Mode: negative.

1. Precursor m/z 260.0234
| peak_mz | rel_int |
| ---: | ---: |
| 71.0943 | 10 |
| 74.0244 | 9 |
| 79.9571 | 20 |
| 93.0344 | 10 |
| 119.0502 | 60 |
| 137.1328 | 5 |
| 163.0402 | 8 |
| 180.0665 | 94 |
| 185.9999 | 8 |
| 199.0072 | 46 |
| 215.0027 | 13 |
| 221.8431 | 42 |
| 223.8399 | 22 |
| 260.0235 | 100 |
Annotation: Likely tyrosine O-sulfate, NC(Cc1ccc(OS(=O)(=O)O)cc1)C(=O)O (C9H11NO6S, [M-H]-). (p = 0.76).
Possible structures for C9H11NO6S [M-H]- (probability): tyrosine O-sulfate, NC(Cc1ccc(OS(=O)(=O)O)cc1)C(=O)O, p=76%; something else, p=24%
Peak formulas, by exact mass: 74.0244 = C2H4NO2- glycinate; 93.0344 = C6H5O- (loss of C3H5NO5S); 119.0502 = C8H7O- (loss of CH3NO5S); 163.0402 = C9H7O3- (loss of H3NO3S); 180.0665 = C9H10NO3- from *Oc1ccc(CC(N)C(=O)O)cc1; 199.0072 = C8H7O4S- (loss of CH3NO2); 215.0027 = C8H7O5S- (loss of CH3NO); 260.0235 = C9H10NO6S- precursor

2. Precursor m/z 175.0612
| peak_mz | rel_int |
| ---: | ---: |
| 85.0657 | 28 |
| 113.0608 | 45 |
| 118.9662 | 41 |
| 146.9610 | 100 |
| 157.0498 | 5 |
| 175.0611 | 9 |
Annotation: Ion formula C7H11O5-; adduct and structure open. Much of the strong signal is not assigned to this ion.

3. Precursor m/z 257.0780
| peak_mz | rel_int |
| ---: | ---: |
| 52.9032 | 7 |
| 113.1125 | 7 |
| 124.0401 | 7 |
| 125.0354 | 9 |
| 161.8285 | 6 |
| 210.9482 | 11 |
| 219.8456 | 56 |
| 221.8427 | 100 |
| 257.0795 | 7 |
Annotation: Ion formula probably C10H13N2O6-. The call may need more than this one scan. Much of the strong signal is not assigned to this ion.

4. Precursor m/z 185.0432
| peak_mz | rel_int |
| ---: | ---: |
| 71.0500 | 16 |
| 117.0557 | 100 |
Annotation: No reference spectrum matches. No formula scored well.

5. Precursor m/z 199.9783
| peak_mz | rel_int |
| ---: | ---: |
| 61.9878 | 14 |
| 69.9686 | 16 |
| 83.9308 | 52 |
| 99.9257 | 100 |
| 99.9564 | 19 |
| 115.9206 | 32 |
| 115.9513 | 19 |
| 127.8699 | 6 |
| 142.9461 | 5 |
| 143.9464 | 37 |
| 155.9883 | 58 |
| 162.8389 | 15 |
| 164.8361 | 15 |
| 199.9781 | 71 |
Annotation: Likely inorganic or metal-containing ion. (p = 0.80).

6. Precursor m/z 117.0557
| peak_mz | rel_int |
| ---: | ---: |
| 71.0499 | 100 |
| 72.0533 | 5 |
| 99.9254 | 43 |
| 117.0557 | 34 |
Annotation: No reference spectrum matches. No formula scored well. Precursor loses CH2O2 to 71.0499.

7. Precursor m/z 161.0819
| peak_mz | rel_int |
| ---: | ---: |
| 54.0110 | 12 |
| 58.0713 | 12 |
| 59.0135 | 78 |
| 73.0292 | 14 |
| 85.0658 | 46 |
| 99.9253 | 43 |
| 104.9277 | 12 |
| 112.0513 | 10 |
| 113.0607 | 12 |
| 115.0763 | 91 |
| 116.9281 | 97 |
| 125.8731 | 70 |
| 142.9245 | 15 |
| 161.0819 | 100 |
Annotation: Ion formula C7H13O4-; adduct and structure open.

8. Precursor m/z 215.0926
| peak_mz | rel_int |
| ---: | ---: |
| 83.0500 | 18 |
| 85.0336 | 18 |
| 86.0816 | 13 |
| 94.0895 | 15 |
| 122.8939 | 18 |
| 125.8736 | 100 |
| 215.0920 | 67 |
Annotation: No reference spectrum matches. No formula scored well. Precursor loses C5H8O4 to 83.0500.

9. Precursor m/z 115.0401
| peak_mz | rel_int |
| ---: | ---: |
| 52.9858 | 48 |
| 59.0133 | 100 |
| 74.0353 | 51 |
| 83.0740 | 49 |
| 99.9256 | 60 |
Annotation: Ion C5H7O3-, likely [M-H]- of C5H8O3; structure open.

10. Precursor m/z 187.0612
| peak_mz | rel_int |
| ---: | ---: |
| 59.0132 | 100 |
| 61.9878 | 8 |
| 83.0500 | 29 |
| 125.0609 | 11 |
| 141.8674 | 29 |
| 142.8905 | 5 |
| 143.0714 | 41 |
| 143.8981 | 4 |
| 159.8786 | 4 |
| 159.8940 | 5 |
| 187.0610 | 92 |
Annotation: Ion formula probably C8H11O5-. The call may need more than this one scan. (p = 0.83).
Possible structures for C8H12O5 [M-H]- (probability): 4-formylheptanedioic acid, O=CC(CCC(=O)O)CCC(=O)O, p=8%; 3-acetylhexanedioic acid, CC(=O)C(CCC(=O)O)CC(=O)O, p=5%; something else, p=87%
Peak formulas, by exact mass: 59.0132 = C2H3O2- (loss of C6H8O3); 83.0500 = C5H7O- (loss of C3H4O4); 125.0609 = C7H9O2- (loss of CH2O3); 143.0714 = C7H11O3- (loss of CO2); 187.0610 = C8H11O5- precursor

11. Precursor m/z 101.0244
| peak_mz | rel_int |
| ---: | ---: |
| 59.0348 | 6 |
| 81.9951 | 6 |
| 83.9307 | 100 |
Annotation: Ion formula C4H5O3-; adduct and structure open.

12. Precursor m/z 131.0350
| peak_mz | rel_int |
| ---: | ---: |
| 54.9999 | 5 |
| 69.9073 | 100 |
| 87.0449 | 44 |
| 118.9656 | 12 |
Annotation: Ion C5H7O4-, likely [M-H]- of C5H8O4; structure open. Much of the strong signal is not assigned to this ion.

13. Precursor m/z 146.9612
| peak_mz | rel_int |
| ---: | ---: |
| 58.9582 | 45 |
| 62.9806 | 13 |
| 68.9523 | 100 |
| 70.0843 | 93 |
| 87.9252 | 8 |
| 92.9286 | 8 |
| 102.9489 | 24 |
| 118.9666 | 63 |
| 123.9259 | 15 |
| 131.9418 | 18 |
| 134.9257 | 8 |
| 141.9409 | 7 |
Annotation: Likely inorganic or metal-containing ion. (p = 0.65).

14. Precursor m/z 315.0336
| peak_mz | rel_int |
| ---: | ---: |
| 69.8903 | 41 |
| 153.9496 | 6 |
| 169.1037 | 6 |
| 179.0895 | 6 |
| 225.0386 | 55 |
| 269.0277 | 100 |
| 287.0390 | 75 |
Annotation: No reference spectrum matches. No formula scored well. Precursor loses CO to 287.0390, CH2O2 to 269.0277.

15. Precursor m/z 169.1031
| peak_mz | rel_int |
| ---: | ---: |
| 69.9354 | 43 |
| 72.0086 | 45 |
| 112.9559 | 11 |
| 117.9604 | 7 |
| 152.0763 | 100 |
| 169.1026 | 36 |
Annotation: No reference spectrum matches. No formula scored well. Precursor loses NH3 to 152.0763.
